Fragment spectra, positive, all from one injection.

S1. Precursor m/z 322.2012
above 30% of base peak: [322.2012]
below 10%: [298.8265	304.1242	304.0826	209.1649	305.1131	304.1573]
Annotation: Ion formula probably C18H28NO4+. A better scan would help confirm this. Eluted at 42 s.

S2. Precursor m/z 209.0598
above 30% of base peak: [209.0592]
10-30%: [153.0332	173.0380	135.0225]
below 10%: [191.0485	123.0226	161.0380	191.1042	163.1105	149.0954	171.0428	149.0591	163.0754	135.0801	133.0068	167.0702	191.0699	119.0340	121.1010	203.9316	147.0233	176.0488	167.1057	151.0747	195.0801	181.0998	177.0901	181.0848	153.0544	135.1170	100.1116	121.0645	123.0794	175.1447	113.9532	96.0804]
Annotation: Mass differences fit H2O to 191.0485, 2 H2O to 173.0380. Formula candidates: C14H9O2+ 0.96. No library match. Eluted at 47 s.

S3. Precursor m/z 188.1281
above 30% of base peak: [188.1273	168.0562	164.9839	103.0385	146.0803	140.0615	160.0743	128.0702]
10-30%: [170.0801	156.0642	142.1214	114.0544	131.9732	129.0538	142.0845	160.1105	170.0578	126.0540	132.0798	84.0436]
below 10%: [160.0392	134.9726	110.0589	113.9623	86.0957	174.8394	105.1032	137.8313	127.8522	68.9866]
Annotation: Ion formula probably C9H18NO3+. Eluted at 62 s.

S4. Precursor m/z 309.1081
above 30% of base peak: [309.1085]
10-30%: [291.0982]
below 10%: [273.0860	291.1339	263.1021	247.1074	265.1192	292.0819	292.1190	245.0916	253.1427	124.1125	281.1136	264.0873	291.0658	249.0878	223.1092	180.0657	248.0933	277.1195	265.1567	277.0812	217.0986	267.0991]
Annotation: Composition C14H17N2O6+; not identified further. A better scan would help confirm this. Eluted at 67 s.

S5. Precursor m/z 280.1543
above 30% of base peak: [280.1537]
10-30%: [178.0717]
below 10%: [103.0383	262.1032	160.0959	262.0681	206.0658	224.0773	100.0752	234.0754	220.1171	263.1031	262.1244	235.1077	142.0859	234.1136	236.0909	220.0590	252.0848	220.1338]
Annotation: Ion formula probably C15H22NO4+. A better scan would help confirm this. Eluted at 69 s.

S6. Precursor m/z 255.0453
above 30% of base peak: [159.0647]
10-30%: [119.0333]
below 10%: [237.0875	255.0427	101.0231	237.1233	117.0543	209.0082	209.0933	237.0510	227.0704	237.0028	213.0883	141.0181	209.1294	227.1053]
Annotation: Small ions: 159.0647 C7H11O4+, 119.0333 C4H7O4+. Formula: undetermined. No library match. Eluted at 72 s.

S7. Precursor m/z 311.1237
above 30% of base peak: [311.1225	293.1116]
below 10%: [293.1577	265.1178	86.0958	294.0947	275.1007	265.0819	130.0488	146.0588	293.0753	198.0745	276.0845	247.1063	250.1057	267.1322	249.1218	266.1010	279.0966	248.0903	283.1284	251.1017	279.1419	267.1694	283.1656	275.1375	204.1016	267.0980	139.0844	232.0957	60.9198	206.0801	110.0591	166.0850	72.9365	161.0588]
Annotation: Tentatively NC(=O)CCC(NC(Cc1ccc(O)cc1)C(=O)O)C(=O)O or a related isomer (C14H18N2O6, [M+H]+). Confidence 0.53. Eluted at 78 s.
Peak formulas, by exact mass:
  m/z 86.0958 C5H12N+
  m/z 130.0488 C5H8NO3+ (C9H11NO3 lost)
  m/z 146.0588 C9H8NO+ (C5H11NO5 lost)
  m/z 198.0745 C9H12NO4+ (C5H7NO2 lost)
  m/z 204.1016 C12H14NO2+ (C2H5NO4 lost)
  m/z 247.1063 C13H15N2O3+ (CH2O2 + H2O lost)
  m/z 248.0903 C13H14NO4+ (CH5NO2 lost)
  m/z 249.1218 C13H17N2O3+ (CH2O3 lost)
  m/z 250.1057 C13H16NO4+ (CH3NO2 lost)
  m/z 251.1017 C12H15N2O4+ (C2H4O2 lost)
  m/z 265.1178 C13H17N2O4+ (CH2O2 lost)
  m/z 266.1010 C13H16NO5+ (CH3NO lost)
  m/z 267.1322 C13H19N2O4+ (CO2 lost)
  m/z 275.1007 C14H15N2O4+ (2 H2O lost)
  m/z 279.0966 C13H15N2O5+ (CH4O lost)
  m/z 283.1284 C13H19N2O5+ (CO lost)
  m/z 293.1116 C14H17N2O5+ (H2O lost)
  m/z 311.1225 precursor
Structure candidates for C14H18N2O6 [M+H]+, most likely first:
  NC(=O)CCC(NC(Cc1ccc(O)cc1)C(=O)O)C(=O)O (36%)
  Glutamyltyrosine, NC(CCC(=O)NC(Cc1ccc(O)cc1)C(=O)O)C(=O)O (3%)
  other (61%)

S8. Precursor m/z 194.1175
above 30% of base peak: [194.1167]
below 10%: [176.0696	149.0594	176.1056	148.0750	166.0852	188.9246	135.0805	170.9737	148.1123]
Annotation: Composition C11H16NO2+; not identified further. Confidence 1.00. Eluted at 83 s.
Peak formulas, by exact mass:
  m/z 135.0805 C9H11O+ (C2H5NO lost)
  m/z 148.0750 C9H10NO+ (C2H6O lost)
  m/z 148.1123 C10H14N+ (CH2O2 lost)
  m/z 149.0594 C9H9O2+ (C2H7N lost)
  m/z 166.0852 C9H12NO2+ (C2H4 lost)
  m/z 176.1056 C11H14NO+ (H2O lost)
  m/z 194.1167 precursor
Structure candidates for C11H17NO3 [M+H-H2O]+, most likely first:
  Dioxethedrin, CCNC(C)C(O)c1ccc(O)c(O)c1 (30%)
  other (70%)

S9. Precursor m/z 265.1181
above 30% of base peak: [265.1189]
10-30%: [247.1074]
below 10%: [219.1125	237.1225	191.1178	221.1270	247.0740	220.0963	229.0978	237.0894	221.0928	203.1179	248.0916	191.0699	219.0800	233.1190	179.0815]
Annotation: Mass differences fit H2O to 247.1074, CO to 237.1225, CH2O2 to 219.1125, C2H2O3 to 191.1178. Formula candidates: C13H17N2O4+ 0.97. Top candidate: [M+H]+ of C13H16N2O4. Under C13H17N2O4+: fragments: 248.0916 C13H14NO4+, 247.1074 C13H15N2O3+, 237.1225 C12H17N2O3+, 221.1270 C12H17N2O2+, 220.0963 C12H14NO3+, 219.1125 C12H15N2O2+, 203.1179 C12H15N2O+, 191.1178 C11H15N2O+, 191.0699 C11H11O3+, 179.0815 C9H11N2O2+. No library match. Eluted at 84 s.

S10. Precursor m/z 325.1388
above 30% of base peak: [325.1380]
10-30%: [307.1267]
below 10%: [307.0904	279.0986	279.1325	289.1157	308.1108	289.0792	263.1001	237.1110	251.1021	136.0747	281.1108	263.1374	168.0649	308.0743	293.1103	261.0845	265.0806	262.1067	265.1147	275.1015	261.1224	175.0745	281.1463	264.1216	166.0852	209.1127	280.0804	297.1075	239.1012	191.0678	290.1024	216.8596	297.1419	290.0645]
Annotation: Ion C15H21N2O6+, likely [M+H]+ of C15H20N2O6; structure open. Confidence 0.79. Eluted at 85 s.
Peak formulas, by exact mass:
  m/z 136.0747 C8H10NO+ (C7H11NO5 lost)
  m/z 166.0852 C9H12NO2+ (C6H9NO4 lost)
  m/z 168.0649 C8H10NO3+ (C7H11NO3 lost)
  m/z 175.0745 C11H11O2+ (C4H10N2O4 lost)
  m/z 209.1127 C7H17N2O5+ (C8H4O lost)
  m/z 237.1110 C13H17O4+ (C2H4N2O2 lost)
  m/z 251.1021 C12H15N2O4+ (C3H6O2 lost)
  m/z 261.1224 C14H17N2O3+ (CH2O2 + H2O lost)
  m/z 262.1067 C14H16NO4+ (CH5NO2 lost)
  m/z 263.1374 C14H19N2O3+ (CH2O3 lost)
  m/z 264.1216 C14H18NO4+ (CH3NO2 lost)
  m/z 265.0806 C12H13N2O5+ (C3H8O lost)
  m/z 275.1015 C14H15N2O4+ (CH6O2 lost)
  m/z 279.1325 C14H19N2O4+ (CH2O2 lost)
  m/z 280.0804 C13H14NO6+ (C2H7N lost)
  m/z 307.1267 C15H19N2O5+ (H2O lost)
  m/z 308.1108 C15H18NO6+ (NH3 lost)
  m/z 325.1380 precursor

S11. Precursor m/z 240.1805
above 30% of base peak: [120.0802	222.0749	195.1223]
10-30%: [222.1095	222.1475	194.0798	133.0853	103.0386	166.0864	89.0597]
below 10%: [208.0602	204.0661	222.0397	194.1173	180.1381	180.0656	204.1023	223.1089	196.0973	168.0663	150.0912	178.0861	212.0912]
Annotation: Composition C10H26NO5+; not identified further. A better scan would help confirm this. Confidence 0.97. Eluted at 87 s.
Peak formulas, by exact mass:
  m/z 89.0597 C4H9O2+ (C6H17NO3 lost)
  m/z 103.0386 C4H7O3+ (C6H19NO2 lost)
  m/z 195.1223 C8H19O5+ (C2H7N lost)

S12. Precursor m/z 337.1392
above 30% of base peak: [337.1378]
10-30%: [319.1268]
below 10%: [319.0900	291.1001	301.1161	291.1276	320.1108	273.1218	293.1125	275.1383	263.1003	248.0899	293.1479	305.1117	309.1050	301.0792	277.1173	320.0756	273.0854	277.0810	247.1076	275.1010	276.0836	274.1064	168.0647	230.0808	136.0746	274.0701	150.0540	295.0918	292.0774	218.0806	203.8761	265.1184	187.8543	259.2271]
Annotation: Ion formula probably C16H21N2O6+. Confidence 0.85. Eluted at 88 s.
Peak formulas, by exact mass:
  m/z 136.0746 C8H10NO+
  m/z 168.0647 C8H10NO3+ (C8H11NO3 lost)
  m/z 230.0808 C13H12NO3+ (C3H9NO3 lost)
  m/z 247.1076 C13H15N2O3+ (C3H6O3 lost)
  m/z 248.0899 C13H14NO4+ (C3H7NO2 lost)
  m/z 273.0854 C14H13N2O4+ (C2H8O2 lost)
  m/z 273.1218 C15H17N2O3+ (CH2O2 + H2O lost)
  m/z 274.1064 C15H16NO4+ (CH5NO2 lost)
  m/z 275.1010 C14H15N2O4+ (C2H6O2 lost)
  m/z 275.1383 C15H19N2O3+ (CH2O3 lost)
  m/z 277.0810 C13H13N2O5+ (C3H8O lost)
  m/z 277.1173 C14H17N2O4+ (C2H4O2 lost)
  m/z 293.1125 C14H17N2O5+ (C2H4O lost)
  m/z 293.1479 C15H21N2O4+ (CO2 lost)
  m/z 301.1161 C16H17N2O4+ (2 H2O lost)
  m/z 305.1117 C15H17N2O5+ (CH4O lost)
  m/z 319.1268 C16H19N2O5+ (H2O lost)
  m/z 320.1108 C16H18NO6+ (NH3 lost)
  m/z 337.1378 precursor

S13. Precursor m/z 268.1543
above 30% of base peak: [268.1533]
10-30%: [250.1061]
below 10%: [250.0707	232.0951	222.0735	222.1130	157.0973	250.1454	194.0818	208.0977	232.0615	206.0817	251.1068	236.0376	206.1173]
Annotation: Composition C14H22NO4+; not identified further. Another ion of the same compound would help confirm this. Eluted at 89 s.

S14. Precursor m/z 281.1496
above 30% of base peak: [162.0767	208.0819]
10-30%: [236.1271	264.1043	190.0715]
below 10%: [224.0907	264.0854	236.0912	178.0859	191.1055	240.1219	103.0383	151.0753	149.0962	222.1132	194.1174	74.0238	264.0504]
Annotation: Composition C14H21N2O4+; not identified further. A better scan would help confirm this. Eluted at 89 s.

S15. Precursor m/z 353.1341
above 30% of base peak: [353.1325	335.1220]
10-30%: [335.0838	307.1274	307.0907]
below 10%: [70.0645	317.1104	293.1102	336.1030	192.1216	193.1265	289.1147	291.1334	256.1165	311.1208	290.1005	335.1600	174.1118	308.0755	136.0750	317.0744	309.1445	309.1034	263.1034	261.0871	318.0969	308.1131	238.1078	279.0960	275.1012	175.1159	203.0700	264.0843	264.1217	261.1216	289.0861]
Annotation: Ion formula probably C16H21N2O7+. Confidence 0.62. Eluted at 90 s.
Peak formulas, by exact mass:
  m/z 70.0645 C4H8N+
  m/z 136.0750 C8H10NO+
  m/z 174.1118 C8H16NO3+ (C8H5NO4 lost)
  m/z 203.0700 C12H11O3+ (C4H10N2O4 lost)
  m/z 256.1165 C12H18NO5+ (C4H3NO2 lost)
  m/z 261.1216 C14H17N2O3+ (C2H4O4 lost)
  m/z 264.1217 C14H18NO4+ (C2H3NO3 lost)
  m/z 275.1012 C14H15N2O4+ (C2H6O3 lost)
  m/z 279.0960 C13H15N2O5+ (C3H6O2 lost)
  m/z 289.1147 C12H19NO7+•
  m/z 290.1005 C15H16NO5+ (CH5NO2 lost)
  m/z 291.1334 C15H19N2O4+ (CH2O3 lost)
  m/z 307.0907 C14H15N2O6+ (C2H6O lost)
  m/z 307.1274 C15H19N2O5+ (CH2O2 lost)
  m/z 308.0755 C14H14NO7+ (C2H7N lost)
  m/z 335.1220 C16H19N2O6+ (H2O lost)
  m/z 353.1325 precursor

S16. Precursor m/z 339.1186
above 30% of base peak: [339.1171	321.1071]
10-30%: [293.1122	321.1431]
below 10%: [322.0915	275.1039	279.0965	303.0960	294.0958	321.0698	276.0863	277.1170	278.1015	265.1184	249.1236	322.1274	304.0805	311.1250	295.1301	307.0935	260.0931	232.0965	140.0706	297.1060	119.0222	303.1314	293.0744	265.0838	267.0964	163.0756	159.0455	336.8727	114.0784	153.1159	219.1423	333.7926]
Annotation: Ion C15H19N2O7+, likely [M+H]+ of C15H18N2O7; structure open. Confidence 0.85. Eluted at 90 s.
Peak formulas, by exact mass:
  m/z 140.0706 C7H10NO2+ (C8H9NO5 lost)
  m/z 163.0756 C10H11O2+ (C5H8N2O5 lost)
  m/z 232.0965 C13H14NO3+ (C2H5NO4 lost)
  m/z 267.0964 C12H15N2O5+ (C3H4O2 lost)
  m/z 276.0863 C14H14NO5+ (CH5NO2 lost)
  m/z 277.1170 C14H17N2O4+ (CH2O3 lost)
  m/z 278.1015 C14H16NO5+ (CH3NO2 lost)
  m/z 279.0965 C13H15N2O5+ (C2H4O2 lost)
  m/z 293.1122 C14H17N2O5+ (CH2O2 lost)
  m/z 294.0958 C14H16NO6+ (CH3NO lost)
  m/z 297.1060 C13H17N2O6+ (C2H2O lost)
  m/z 303.0960 C15H15N2O5+ (2 H2O lost)
  m/z 304.0805 C15H14NO6+ (H2O + NH3 lost)
  m/z 321.1071 C15H17N2O6+ (H2O lost)
  m/z 322.0915 C15H16NO7+ (NH3 lost)
  m/z 339.1171 precursor

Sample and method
Source given for the study: environmental samples
Acquired on: LTQ Orbitrap Elite
Sample: latitude and longitude as deposited: 32.87 N, 117.26 W; material: seawater or river water; method: LC-MS/MS positive mode, LTQ Orbitrap Elite; extract: PPL solid-phase extraction; setting: pier ocean water
Dataset: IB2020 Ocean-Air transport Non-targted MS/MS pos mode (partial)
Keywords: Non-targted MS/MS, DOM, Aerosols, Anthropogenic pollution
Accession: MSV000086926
